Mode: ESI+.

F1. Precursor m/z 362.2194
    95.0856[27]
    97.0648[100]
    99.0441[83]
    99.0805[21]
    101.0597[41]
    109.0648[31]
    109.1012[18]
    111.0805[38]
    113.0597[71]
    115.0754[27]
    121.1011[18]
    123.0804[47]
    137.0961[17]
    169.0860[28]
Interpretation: Likely formula C17H28O7 ([M+NH4]+, ion C17H32NO7+). (p = 0.85). Observed at 6.4 min.
Peaks:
- 95.0856 C7H11+
- 97.0648 C6H9O+
- 99.0441 C5H7O2+
- 99.0805 C6H11O+
- 101.0597 C5H9O2+
- 109.0648 C7H9O+
- 109.1012 C8H13+
- 111.0805 C7H11O+
- 113.0597 C6H9O2+
- 115.0754 C6H11O2+

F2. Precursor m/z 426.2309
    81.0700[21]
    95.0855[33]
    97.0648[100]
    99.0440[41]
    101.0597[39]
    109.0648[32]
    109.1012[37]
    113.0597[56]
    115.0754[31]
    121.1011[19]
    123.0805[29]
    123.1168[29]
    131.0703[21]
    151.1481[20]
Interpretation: Likely formula C18H32O10 ([M+NH4]+, ion C18H36NO10+). (p = 0.73). Observed at 6.3 min.
Peaks:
- 81.0700 C6H9+
- 95.0855 C7H11+
- 97.0648 C6H9O+
- 99.0440 C5H7O2+
- 101.0597 C5H9O2+
- 109.0648 C7H9O+
- 109.1012 C8H13+
- 113.0597 C6H9O2+
- 115.0754 C6H11O2+
- 151.1481 C11H19+

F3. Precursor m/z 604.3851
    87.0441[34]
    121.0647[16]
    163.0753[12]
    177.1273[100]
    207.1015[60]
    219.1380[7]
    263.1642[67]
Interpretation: Likely Cc1cc(CCC(=O)OCCOCCOCCOC(=O)CCc2cc(C)c(O)c(C(C)(C)C)c2)cc(C(C)(C)C)c1O (C34H50O8, [M+NH4]+). (p = 0.71). Observed at 6.3 min.
Peaks:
- 87.0441 C4H7O2+
- 121.0647 C8H9O+
- 163.0753 C10H11O2+
- 177.1273 C12H17O+
- 207.1015 C12H15O3+
- 219.1380 C14H19O2+
- 263.1642 C16H23O3+
Structure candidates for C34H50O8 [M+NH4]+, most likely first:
- Cc1cc(CCC(=O)OCCOCCOCCOC(=O)CCc2cc(C)c(O)c(C(C)(C)C)c2)cc(C(C)(C)C)c1O, p=0.71
- something else, p=0.29

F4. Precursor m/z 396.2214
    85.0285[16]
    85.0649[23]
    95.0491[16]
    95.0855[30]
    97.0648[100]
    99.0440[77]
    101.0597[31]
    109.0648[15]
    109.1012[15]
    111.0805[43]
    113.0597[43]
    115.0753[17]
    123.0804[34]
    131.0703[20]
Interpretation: Best ion formula, uncertain: C17H34NO9+. Another ion of the same compound would help confirm this. (p = 0.63). Observed at 6.4 min.
Peaks:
- 85.0285 C4H5O2+
- 85.0649 C5H9O+
- 95.0491 C6H7O+
- 95.0855 C7H11+
- 97.0648 C6H9O+
- 99.0440 C5H7O2+
- 101.0597 C5H9O2+
- 109.0648 C7H9O+
- 109.1012 C8H13+
- 111.0805 C7H11O+
- 113.0597 C6H9O2+
- 115.0753 C6H11O2+

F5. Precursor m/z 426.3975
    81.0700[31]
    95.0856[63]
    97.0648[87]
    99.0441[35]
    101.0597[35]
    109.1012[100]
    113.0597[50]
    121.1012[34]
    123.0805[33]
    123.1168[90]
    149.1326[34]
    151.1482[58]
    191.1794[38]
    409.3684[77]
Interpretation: By mass alone: 151.1482 C11H19+, 149.1326 C11H17+, 113.0597 C6H9O2+, 109.1012 C8H13+, 101.0597 C5H9O2+, 99.0441 C5H7O2+, 97.0648 C6H9O+, 95.0856 C7H11+, 81.0700 C6H9+. Observed at 6.2 min.

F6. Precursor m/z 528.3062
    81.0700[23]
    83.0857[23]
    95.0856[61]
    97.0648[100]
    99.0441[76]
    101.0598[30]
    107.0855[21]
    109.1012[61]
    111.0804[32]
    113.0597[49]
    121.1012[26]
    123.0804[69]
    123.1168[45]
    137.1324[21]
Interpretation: By mass alone: 137.1324 C10H17+, 113.0597 C6H9O2+, 111.0804 C7H11O+, 109.1012 C8H13+, 107.0855 C8H11+, 101.0598 C5H9O2+, 99.0441 C5H7O2+, 97.0648 C6H9O+, 95.0856 C7H11+, 83.0857 C6H11+, 81.0700 C6H9+. Candidate ion formulas, none certain: C29H42N3O6+ (score 0.26, explains 100%). Observed at 6.4 min.

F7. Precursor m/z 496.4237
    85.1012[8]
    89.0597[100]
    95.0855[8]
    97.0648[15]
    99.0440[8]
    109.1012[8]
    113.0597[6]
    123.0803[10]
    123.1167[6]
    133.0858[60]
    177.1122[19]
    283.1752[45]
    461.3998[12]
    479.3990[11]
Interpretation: Best ion formula, uncertain: C26H58NO7+. (p = 0.67). Observed at 6.3 min.
Peaks:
- 85.1012 C6H13+
- 95.0855 C7H11+
- 97.0648 C6H9O+
- 99.0440 C5H7O2+
- 109.1012 C8H13+
- 113.0597 C6H9O2+
- 283.1752 C12H27O7+
Structure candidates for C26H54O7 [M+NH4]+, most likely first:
- 3,6,9,12,15,18-Hexaoxadotriacontan-1-ol, CCCCCCCCCCCCCCOCCOCCOCCOCCOCCOCCO, p=0.41
- something else, p=0.59

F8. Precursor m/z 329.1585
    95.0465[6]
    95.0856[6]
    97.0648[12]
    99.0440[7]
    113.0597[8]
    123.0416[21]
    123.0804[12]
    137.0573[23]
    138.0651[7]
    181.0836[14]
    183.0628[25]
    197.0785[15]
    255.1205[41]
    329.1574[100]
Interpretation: Likely formula C14H26O7 ([M+Na]+, ion C14H26NaO7+). (p = 0.80). Observed at 6.3 min.
Peaks:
- 95.0465 C4H8NaO+
- 95.0856 C7H11+
- 97.0648 C6H9O+
- 99.0440 C5H7O2+
- 113.0597 C6H9O2+
- 123.0416 C5H8NaO2+
- 137.0573 C6H10NaO2+
- 181.0836 C8H14NaO3+
- 183.0628 C7H12NaO4+
- 197.0785 C8H14NaO4+
- 255.1205 C11H20NaO5+ (C3H6O2 lost)
- 329.1574 C14H26NaO7+ (precursor)

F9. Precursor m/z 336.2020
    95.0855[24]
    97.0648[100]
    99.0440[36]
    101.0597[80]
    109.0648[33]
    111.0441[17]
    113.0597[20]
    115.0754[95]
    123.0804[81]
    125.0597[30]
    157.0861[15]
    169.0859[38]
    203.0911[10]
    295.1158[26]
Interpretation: Likely formula C15H26O7 ([M+NH4]+, ion C15H30NO7+). (p = 0.88). Observed at 6.3 min.
Peaks:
- 95.0855 C7H11+
- 97.0648 C6H9O+
- 99.0440 C5H7O2+
- 101.0597 C5H9O2+
- 109.0648 C7H9O+
- 111.0441 C6H7O2+
- 113.0597 C6H9O2+
- 115.0754 C6H11O2+
- 157.0861 C8H13O3+
- 203.0911 C9H15O5+

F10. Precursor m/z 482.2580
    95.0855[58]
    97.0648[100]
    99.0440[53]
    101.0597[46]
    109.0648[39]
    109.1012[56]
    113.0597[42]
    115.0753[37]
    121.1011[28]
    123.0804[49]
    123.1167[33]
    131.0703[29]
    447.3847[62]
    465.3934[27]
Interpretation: By mass alone: 115.0753 C6H11O2+, 113.0597 C6H9O2+, 109.1012 C8H13+, 109.0648 C7H9O+, 101.0597 C5H9O2+, 99.0440 C5H7O2+, 97.0648 C6H9O+, 95.0855 C7H11+. Observed at 6.3 min.

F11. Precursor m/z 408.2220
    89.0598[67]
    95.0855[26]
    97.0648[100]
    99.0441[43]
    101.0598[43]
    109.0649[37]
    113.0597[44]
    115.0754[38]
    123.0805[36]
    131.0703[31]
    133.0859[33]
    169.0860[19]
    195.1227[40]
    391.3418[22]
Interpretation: Best ion formula, uncertain: C18H34NO9+. (p = 0.75). Observed at 6.4 min.
Peaks:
- 89.0598 C4H9O2+
- 95.0855 C7H11+
- 97.0648 C6H9O+
- 99.0441 C5H7O2+
- 101.0598 C5H9O2+
- 109.0649 C7H9O+
- 113.0597 C6H9O2+
- 115.0754 C6H11O2+
- 133.0859 C6H13O3+
- 195.1227 C8H19O5+

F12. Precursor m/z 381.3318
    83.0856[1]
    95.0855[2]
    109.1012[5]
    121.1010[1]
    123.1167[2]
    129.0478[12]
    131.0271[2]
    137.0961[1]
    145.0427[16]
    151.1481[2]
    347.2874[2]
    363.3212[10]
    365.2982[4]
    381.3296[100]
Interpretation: Precursor loses H2O to 363.3212. By mass alone: 151.1481 C11H19+, 109.1012 C8H13+, 95.0855 C7H11+, 83.0856 C6H11+. Observed at 6.3 min.

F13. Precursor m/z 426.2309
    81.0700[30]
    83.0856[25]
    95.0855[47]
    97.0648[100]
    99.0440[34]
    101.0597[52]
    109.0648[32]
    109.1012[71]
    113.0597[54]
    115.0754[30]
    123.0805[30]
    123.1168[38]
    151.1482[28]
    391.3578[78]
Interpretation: By mass alone: 151.1482 C11H19+, 115.0754 C6H11O2+, 113.0597 C6H9O2+, 109.1012 C8H13+, 109.0648 C7H9O+, 101.0597 C5H9O2+, 99.0440 C5H7O2+, 97.0648 C6H9O+, 95.0855 C7H11+, 83.0856 C6H11+, 81.0700 C6H9+. Observed at 6.4 min.

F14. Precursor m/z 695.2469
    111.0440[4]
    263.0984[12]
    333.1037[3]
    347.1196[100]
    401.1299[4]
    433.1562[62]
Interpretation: Candidate ion formulas, none certain: C33H44O14P+ (score 0.32, explains 100%). Observed at 6.4 min.

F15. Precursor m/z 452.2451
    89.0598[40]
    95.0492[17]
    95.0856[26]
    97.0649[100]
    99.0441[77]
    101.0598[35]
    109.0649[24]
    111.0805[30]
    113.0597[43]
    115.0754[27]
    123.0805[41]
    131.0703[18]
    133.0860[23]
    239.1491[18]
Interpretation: By mass alone: 133.0860 C6H13O3+, 115.0754 C6H11O2+, 113.0597 C6H9O2+, 111.0805 C7H11O+, 109.0649 C7H9O+, 101.0598 C5H9O2+, 99.0441 C5H7O2+, 97.0649 C6H9O+, 95.0856 C7H11+, 95.0492 C6H7O+, 89.0598 C4H9O2+. Often a marker: 133.0860 (polyethylene glycol unit), 89.0598 (polyethylene glycol unit); isomers are possible. Candidate ion formulas, none certain: C24H38NO5S+ (score 0.13, explains 96%). Observed at 6.4 min.

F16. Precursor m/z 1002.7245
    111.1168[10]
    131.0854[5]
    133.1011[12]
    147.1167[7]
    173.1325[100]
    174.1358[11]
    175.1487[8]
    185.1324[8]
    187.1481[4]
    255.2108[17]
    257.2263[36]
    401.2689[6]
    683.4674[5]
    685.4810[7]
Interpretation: Best ion formula, uncertain: C65H96NO7+. (p = 0.56). Observed at 6.4 min.
Peaks:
- 111.1168 C8H15+
- 131.0854 C10H11+
- 133.1011 C10H13+
- 147.1167 C11H15+
- 173.1325 C13H17+
- 175.1487 C13H19+
- 185.1324 C14H17+
- 187.1481 C14H19+
- 255.2108 C19H27+
- 257.2263 C19H29+
- 401.2689 C25H37O4+
- 683.4674 C45H63O5+
- 685.4810 C45H65O5+

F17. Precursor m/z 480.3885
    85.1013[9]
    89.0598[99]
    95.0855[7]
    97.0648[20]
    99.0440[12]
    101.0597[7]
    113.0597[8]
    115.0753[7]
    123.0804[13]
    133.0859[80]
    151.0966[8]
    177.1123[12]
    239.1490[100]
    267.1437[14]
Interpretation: Best ion formula, uncertain: C25H54NO7+. Another ion of the same compound would help confirm this. (p = 0.72). Observed at 6.5 min.
Peaks:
- 85.1013 C6H13+
- 95.0855 C7H11+
- 97.0648 C6H9O+
- 99.0440 C5H7O2+
- 101.0597 C5H9O2+
- 113.0597 C6H9O2+
- 115.0753 C6H11O2+
- 151.0966 C6H15O4+
- 239.1490 C10H23O6+
- 267.1437 C11H23O7+

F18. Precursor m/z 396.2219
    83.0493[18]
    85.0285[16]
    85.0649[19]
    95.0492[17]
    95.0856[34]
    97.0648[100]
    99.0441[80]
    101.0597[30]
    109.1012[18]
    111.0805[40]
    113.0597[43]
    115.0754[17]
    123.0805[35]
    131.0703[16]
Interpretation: Best ion formula, uncertain: C17H34NO9+. Another ion of the same compound would help confirm this. (p = 0.78). Observed at 6.3 min.
Peaks:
- 83.0493 C5H7O+
- 85.0285 C4H5O2+
- 85.0649 C5H9O+
- 95.0492 C6H7O+
- 95.0856 C7H11+
- 97.0648 C6H9O+
- 99.0441 C5H7O2+
- 101.0597 C5H9O2+
- 109.1012 C8H13+
- 111.0805 C7H11O+
- 113.0597 C6H9O2+
- 115.0754 C6H11O2+

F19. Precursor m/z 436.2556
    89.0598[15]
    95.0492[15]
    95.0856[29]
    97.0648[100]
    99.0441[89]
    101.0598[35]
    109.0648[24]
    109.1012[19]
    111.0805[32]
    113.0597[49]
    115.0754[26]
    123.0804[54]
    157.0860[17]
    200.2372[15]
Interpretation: Likely formula C20H34O9 ([M+NH4]+, ion C20H38NO9+). (p = 0.86). Observed at 6.2 min.
Peaks:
- 89.0598 C4H9O2+
- 95.0492 C6H7O+
- 95.0856 C7H11+
- 97.0648 C6H9O+
- 99.0441 C5H7O2+
- 101.0598 C5H9O2+
- 109.0648 C7H9O+
- 109.1012 C8H13+
- 111.0805 C7H11O+
- 113.0597 C6H9O2+
- 115.0754 C6H11O2+
- 157.0860 C8H13O3+
- 200.2372 C13H30N+

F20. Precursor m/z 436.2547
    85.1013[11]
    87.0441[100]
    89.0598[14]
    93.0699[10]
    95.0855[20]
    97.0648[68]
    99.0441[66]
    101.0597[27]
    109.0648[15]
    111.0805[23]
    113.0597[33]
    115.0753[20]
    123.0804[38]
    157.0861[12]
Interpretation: Likely formula C20H34O9 ([M+NH4]+, ion C20H38NO9+). (p = 0.85). Observed at 6.4 min.
Peaks:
- 85.1013 C6H13+
- 87.0441 C4H7O2+
- 89.0598 C4H9O2+
- 93.0699 C7H9+
- 95.0855 C7H11+
- 97.0648 C6H9O+
- 99.0441 C5H7O2+
- 101.0597 C5H9O2+
- 109.0648 C7H9O+
- 111.0805 C7H11O+
- 113.0597 C6H9O2+
- 115.0753 C6H11O2+
- 157.0861 C8H13O3+

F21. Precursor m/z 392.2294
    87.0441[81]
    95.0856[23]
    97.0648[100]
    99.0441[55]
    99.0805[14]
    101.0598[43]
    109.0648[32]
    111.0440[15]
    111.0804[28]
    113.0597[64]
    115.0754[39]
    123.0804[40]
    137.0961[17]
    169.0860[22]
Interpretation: Best ion formula, uncertain: C18H34NO8+. (p = 0.64). Observed at 6.4 min.
Peaks:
- 87.0441 C4H7O2+
- 95.0856 C7H11+
- 97.0648 C6H9O+
- 99.0441 C5H7O2+
- 99.0805 C6H11O+
- 101.0598 C5H9O2+
- 109.0648 C7H9O+
- 111.0440 C6H7O2+
- 111.0804 C7H11O+
- 113.0597 C6H9O2+
- 115.0754 C6H11O2+

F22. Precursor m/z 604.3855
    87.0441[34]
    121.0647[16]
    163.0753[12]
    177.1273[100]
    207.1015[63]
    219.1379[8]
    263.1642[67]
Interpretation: Likely Cc1cc(CCC(=O)OCCOCCOCCOC(=O)CCc2cc(C)c(O)c(C(C)(C)C)c2)cc(C(C)(C)C)c1O (C34H50O8, [M+NH4]+). (p = 0.72). Observed at 6.4 min.
Peaks:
- 87.0441 C4H7O2+
- 121.0647 C8H9O+
- 163.0753 C10H11O2+
- 177.1273 C12H17O+
- 207.1015 C12H15O3+
- 219.1379 C14H19O2+
- 263.1642 C16H23O3+
Structure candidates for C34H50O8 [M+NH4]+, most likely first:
- Cc1cc(CCC(=O)OCCOCCOCCOC(=O)CCc2cc(C)c(O)c(C(C)(C)C)c2)cc(C(C)(C)C)c1O, p=0.72
- something else, p=0.28

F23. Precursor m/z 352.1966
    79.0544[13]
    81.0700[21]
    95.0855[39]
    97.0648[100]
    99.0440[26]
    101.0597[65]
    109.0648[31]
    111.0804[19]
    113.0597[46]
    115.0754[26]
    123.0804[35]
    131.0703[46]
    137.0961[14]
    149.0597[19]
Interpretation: Likely formula C15H26O8 ([M+NH4]+, ion C15H30NO8+). (p = 0.88). Observed at 6.3 min.
Peaks:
- 79.0544 C6H7+
- 81.0700 C6H9+
- 95.0855 C7H11+
- 97.0648 C6H9O+
- 99.0440 C5H7O2+
- 101.0597 C5H9O2+
- 109.0648 C7H9O+
- 111.0804 C7H11O+
- 113.0597 C6H9O2+
- 115.0754 C6H11O2+
- 149.0597 C9H9O2+

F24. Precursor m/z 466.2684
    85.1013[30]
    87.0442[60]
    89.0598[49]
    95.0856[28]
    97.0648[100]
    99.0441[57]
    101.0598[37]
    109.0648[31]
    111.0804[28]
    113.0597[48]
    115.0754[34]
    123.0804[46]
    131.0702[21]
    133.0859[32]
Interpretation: By mass alone: 133.0859 C6H13O3+, 115.0754 C6H11O2+, 113.0597 C6H9O2+, 111.0804 C7H11O+, 109.0648 C7H9O+, 101.0598 C5H9O2+, 99.0441 C5H7O2+, 97.0648 C6H9O+, 95.0856 C7H11+, 89.0598 C4H9O2+, 87.0442 C4H7O2+, 85.1013 C6H13+. Often a marker: 133.0859 (polyethylene glycol unit), 89.0598 (polyethylene glycol unit); isomers are possible. Observed at 6.2 min.

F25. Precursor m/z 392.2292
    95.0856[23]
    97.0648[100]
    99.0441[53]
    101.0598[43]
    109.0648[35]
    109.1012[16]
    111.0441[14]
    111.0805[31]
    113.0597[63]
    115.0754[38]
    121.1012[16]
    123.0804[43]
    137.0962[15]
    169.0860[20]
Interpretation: Best ion formula, uncertain: C18H34NO8+. (p = 0.64). Observed at 6.2 min.
Peaks:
- 95.0856 C7H11+
- 97.0648 C6H9O+
- 99.0441 C5H7O2+
- 101.0598 C5H9O2+
- 109.0648 C7H9O+
- 109.1012 C8H13+
- 111.0441 C6H7O2+
- 111.0805 C7H11O+
- 113.0597 C6H9O2+
- 115.0754 C6H11O2+

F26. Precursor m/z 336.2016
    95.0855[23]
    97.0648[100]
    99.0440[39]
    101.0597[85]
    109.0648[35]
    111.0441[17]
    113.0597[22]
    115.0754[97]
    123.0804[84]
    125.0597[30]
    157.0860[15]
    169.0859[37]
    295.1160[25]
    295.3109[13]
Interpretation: Likely formula C15H26O7 ([M+NH4]+, ion C15H30NO7+). (p = 0.88). Observed at 6.4 min.
Peaks:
- 95.0855 C7H11+
- 97.0648 C6H9O+
- 99.0440 C5H7O2+
- 101.0597 C5H9O2+
- 109.0648 C7H9O+
- 111.0441 C6H7O2+
- 113.0597 C6H9O2+
- 115.0754 C6H11O2+
- 157.0860 C8H13O3+

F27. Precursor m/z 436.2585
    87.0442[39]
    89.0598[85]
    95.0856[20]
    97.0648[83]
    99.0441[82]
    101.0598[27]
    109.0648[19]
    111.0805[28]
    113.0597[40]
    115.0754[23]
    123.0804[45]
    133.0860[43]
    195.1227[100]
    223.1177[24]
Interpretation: By mass alone: 133.0860 C6H13O3+, 115.0754 C6H11O2+, 113.0597 C6H9O2+, 111.0805 C7H11O+, 109.0648 C7H9O+, 101.0598 C5H9O2+, 99.0441 C5H7O2+, 97.0648 C6H9O+, 95.0856 C7H11+, 89.0598 C4H9O2+, 87.0442 C4H7O2+. Often a marker: 133.0860 (polyethylene glycol unit), 89.0598 (polyethylene glycol unit); isomers are possible. Observed at 6.4 min.

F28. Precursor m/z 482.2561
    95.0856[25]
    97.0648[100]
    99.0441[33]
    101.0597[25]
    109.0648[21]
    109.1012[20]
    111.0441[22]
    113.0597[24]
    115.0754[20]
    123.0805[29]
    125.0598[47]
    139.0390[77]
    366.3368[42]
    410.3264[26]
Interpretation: By mass alone: 139.0390 C7H7O3+, 115.0754 C6H11O2+, 113.0597 C6H9O2+, 111.0441 C6H7O2+, 109.1012 C8H13+, 109.0648 C7H9O+, 101.0597 C5H9O2+, 99.0441 C5H7O2+, 97.0648 C6H9O+, 95.0856 C7H11+. Candidate ion formulas, none certain: C25H40NO6S+ (score 0.23, explains 85%). Observed at 6.4 min.

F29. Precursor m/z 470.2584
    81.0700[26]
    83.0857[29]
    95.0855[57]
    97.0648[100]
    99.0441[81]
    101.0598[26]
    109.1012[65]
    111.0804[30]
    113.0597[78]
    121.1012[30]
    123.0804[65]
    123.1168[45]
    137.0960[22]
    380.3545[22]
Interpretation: By mass alone: 113.0597 C6H9O2+, 111.0804 C7H11O+, 109.1012 C8H13+, 101.0598 C5H9O2+, 99.0441 C5H7O2+, 97.0648 C6H9O+, 95.0855 C7H11+, 83.0857 C6H11+, 81.0700 C6H9+. Candidate ion formulas, none certain: C20H40NO11+ (score 0.26, explains 96%). Observed at 6.3 min.

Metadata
Mass spectrometer: Q Exactive
Sample: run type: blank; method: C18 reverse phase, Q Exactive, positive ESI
Title: Lab ETNP 2017 and 2018
